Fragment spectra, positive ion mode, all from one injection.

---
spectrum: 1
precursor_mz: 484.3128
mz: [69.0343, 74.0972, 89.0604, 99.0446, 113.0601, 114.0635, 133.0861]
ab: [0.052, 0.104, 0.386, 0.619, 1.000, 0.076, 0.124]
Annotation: [M+NH4]+ of C22H42O10; a weak lead is C=C(C)C(=O)OCCOCCOCCOCCOCCOCCOCCOCCOCC or something close to it. RT = 9.8 min.
Candidates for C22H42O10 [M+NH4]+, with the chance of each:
- C=C(C)C(=O)OCCOCCOCCOCCOCCOCCOCCOCCOCC: 0.33
- CCOC(=O)CCOCCOCCOCCOCCOCCOCCC(=O)OC(C)(C)C: 0.06
- other: 0.61
Annotated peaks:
- 69.0343: C4H5O+
- 89.0604: C4H9O2+
- 99.0446: C5H7O2+
- 113.0601: C6H9O2+

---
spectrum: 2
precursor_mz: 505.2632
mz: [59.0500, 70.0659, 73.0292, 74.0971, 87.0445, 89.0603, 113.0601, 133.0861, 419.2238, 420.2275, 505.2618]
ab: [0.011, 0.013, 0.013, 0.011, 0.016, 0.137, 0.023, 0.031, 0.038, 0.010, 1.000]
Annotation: Small ions: 89.0603 C4H9O2+, 87.0445 C4H7O2+, 74.0971 C4H12N+, 73.0292 C3H5O2+, 70.0659 C4H8N+, 59.0500 C3H7O+. No formula scored well. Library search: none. RT = 9.8 min

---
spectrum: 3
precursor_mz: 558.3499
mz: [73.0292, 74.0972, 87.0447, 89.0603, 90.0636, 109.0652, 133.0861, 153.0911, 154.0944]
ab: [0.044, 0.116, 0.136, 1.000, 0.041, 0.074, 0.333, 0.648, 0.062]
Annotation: Ranked ion formulas (unconfirmed): C25H52NO12+ 0.51. Assuming C25H52NO12+: fragments: 153.0911 C9H13O2+, 109.0652 C7H9O+, 89.0603 C4H9O2+, 87.0447 C4H7O2+, 73.0292 C3H5O2+. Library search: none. RT = 9.9 min

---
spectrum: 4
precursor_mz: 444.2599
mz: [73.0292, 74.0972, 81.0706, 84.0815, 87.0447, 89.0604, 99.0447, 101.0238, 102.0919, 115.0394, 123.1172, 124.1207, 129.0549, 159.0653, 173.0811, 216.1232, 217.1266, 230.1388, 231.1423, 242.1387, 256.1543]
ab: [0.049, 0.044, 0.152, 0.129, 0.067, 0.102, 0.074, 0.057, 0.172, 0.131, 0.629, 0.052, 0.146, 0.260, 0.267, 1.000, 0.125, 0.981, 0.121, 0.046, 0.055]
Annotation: Tentative composition C22H38NO8+. RT = 9.9 min.
Candidates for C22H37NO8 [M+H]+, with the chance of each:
- CCOC(=O)CCC(=O)OCCN1C(C)(C)CC(OC(=O)CCC(=O)OC)CC1(C)C (in silico): 0.12
- other: 0.88
Annotated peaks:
- 73.0292: C3H5O2+
- 74.0972: C4H12N+
- 81.0706: C6H9+
- 84.0815: C5H10N+
- 87.0447: C4H7O2+
- 89.0604: C4H9O2+
- 99.0447: C5H7O2+
- 101.0238: C4H5O3+
- 102.0919: C5H12NO+
- 115.0394: C5H7O3+
- 123.1172: C9H15+
- 129.0549: C6H9O3+
- 159.0653: C7H11O4+
- 173.0811: C8H13O4+
- 216.1232: C10H18NO4+
- 230.1388: C11H20NO4+
- 242.1387: C12H20NO4+
- 256.1543: C13H22NO4+ (loss of C9H16O4)

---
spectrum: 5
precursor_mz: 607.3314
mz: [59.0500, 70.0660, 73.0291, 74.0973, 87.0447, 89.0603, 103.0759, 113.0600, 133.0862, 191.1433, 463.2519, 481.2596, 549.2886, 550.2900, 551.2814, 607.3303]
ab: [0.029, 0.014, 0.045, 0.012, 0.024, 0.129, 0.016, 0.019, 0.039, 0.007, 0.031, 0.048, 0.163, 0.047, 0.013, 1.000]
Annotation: Small ions: 103.0759 C5H11O2+, 89.0603 C4H9O2+, 87.0447 C4H7O2+, 74.0973 C4H12N+, 73.0291 C3H5O2+, 70.0660 C4H8N+, 59.0500 C3H7O+. No formula scored well. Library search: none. RT = 9.9 min

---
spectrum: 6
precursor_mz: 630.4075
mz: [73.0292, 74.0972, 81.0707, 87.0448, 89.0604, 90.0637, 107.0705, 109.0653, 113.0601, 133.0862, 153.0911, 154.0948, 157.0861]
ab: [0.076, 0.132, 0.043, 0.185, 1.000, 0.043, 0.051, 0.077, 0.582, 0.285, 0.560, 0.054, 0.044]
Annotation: Small ions: 109.0653 C7H9O+, 107.0705 C4H11O3+, 89.0604 C4H9O2+, 87.0448 C4H7O2+, 74.0972 C4H12N+, 73.0292 C3H5O2+. Ranked ion formulas (unconfirmed): C29H60NO13+ 0.39. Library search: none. RT = 9.9 min

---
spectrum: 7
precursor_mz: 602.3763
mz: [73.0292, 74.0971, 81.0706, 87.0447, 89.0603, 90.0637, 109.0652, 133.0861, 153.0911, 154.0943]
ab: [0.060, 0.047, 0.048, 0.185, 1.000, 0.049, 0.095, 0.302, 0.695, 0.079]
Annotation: Small ions: 89.0603 C4H9O2+, 87.0447 C4H7O2+, 73.0292 C3H5O2+. Ranked ion formulas (unconfirmed): C27H56NO13+ 0.38. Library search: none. RT = 9.9 min

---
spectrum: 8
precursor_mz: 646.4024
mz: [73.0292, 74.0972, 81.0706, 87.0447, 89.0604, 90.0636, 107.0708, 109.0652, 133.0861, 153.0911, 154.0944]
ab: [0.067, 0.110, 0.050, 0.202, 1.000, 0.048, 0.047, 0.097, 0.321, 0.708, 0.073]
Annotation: Tentative composition C29H60NO14+. This spectrum alone may not be enough to confirm it. RT = 9.9 min.
Annotated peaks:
- 73.0292: C3H5O2+
- 81.0706: C6H9+
- 87.0447: C4H7O2+
- 89.0604: C4H9O2+
- 107.0708: C4H11O3+
- 109.0652: C7H9O+
- 153.0911: C9H13O2+

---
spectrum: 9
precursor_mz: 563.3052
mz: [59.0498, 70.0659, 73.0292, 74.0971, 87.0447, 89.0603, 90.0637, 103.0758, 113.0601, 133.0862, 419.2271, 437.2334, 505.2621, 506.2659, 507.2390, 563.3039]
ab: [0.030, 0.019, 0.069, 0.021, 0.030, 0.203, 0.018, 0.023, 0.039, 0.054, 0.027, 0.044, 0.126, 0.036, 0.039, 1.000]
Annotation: Small ions: 103.0758 C5H11O2+, 89.0603 C4H9O2+, 87.0447 C4H7O2+, 74.0971 C4H12N+, 73.0292 C3H5O2+, 70.0659 C4H8N+, 59.0498 C3H7O+. No formula scored well. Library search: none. RT = 9.9 min

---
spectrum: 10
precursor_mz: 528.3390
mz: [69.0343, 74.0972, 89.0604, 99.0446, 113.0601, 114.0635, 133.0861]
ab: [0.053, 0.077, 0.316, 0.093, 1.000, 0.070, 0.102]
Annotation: [M+NH4]+ of C24H46O11; best candidate, uncertain: C=C(C)C(=O)OCCOCCOCCOCCOCCOCCOCCOCCOCCOCC. RT = 9.9 min.
Candidates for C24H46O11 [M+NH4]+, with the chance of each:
- C=C(C)C(=O)OCCOCCOCCOCCOCCOCCOCCOCCOCCOCC: 0.56
- other: 0.44
Annotated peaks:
- 69.0343: C4H5O+
- 89.0604: C4H9O2+
- 99.0446: C5H7O2+
- 113.0601: C6H9O2+

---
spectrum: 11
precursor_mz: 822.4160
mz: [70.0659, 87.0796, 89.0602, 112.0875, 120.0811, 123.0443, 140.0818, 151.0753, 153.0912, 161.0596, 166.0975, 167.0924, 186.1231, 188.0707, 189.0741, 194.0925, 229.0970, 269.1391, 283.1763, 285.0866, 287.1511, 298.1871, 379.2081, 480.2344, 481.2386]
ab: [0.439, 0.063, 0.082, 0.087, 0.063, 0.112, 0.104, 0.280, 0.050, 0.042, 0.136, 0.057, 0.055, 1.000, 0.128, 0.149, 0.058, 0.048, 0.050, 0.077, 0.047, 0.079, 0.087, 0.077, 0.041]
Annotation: Small ions: 166.0975 C8H12N3O+, 140.0818 C6H10N3O+, 120.0811 C8H10N+, 89.0602 C4H9O2+, 70.0659 C4H8N+. No formula scored well. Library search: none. RT = 10.0 min

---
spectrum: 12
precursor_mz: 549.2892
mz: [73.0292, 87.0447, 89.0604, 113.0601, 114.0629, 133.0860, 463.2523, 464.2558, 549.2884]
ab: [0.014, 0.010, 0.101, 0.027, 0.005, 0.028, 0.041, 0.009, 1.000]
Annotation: Ranked ion formulas (unconfirmed): C30H45O7S+ 0.54. If right, neutral C30H44O7S, [M+H]+. Assuming C30H45O7S+: fragments: 113.0601 C6H9O2+, 87.0447 C4H7O2+, 73.0292 C3H5O2+. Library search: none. RT = 10.0 min

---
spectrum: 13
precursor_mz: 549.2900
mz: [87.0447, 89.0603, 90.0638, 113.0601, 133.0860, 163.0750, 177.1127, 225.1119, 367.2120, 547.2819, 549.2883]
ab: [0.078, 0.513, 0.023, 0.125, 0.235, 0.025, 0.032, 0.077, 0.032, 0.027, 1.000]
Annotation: Ranked ion formulas (unconfirmed): C26H45O12+ 0.73. If right, neutral C26H44O12, [M+H]+. Assuming C26H45O12+: assigned ions: 367.2120 C20H31O6+, 225.1119 C12H17O4+, 177.1127 C8H17O4+, 113.0601 C6H9O2+, 89.0603 C4H9O2+, 87.0447 C4H7O2+. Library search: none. RT = 10.6 min

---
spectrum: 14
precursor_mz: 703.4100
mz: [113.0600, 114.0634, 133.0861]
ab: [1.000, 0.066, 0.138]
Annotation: Tentative composition C32H63O16+. RT = 10.6 min.
Candidates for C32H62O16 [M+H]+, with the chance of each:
- C=C(C)C(=O)OCCOCCOCCOCCOCCOCCOCCOCCOCCOCCOCCOCCOCCOCCO: 0.52
- other: 0.48
Annotated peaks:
- 113.0600: C6H9O2+

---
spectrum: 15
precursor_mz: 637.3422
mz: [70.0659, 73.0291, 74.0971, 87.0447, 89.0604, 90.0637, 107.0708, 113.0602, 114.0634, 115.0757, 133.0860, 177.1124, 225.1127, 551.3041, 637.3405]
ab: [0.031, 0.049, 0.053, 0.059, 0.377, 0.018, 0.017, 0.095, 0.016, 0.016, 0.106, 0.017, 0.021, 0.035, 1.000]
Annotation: [M+Na]+ of C28H54O14; best candidate, uncertain: C=C(C)C(=O)OCCOCCOCCOCCOCCOCCOCCOCCOCCOCCOCCOCCO. Another ion of the same compound would help confirm this. RT = 10.6 min.
Annotated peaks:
- 73.0291: C3H5O2+
- 87.0447: C4H7O2+
- 89.0604: C4H9O2+
- 107.0708: C4H11O3+
- 113.0602: C6H9O2+
- 115.0757: C6H11O2+
- 177.1124: C8H17O4+
- 225.1127: C12H17O4+
- 551.3041: C24H48NaO12+ (loss of C4H6O2)
- 637.3405: C28H54NaO14+ (precursor)

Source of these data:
Organism or sample type: Theonella swinhoei
Instrument: Q Exactive
Run details: strain: yellow chemotype
Title: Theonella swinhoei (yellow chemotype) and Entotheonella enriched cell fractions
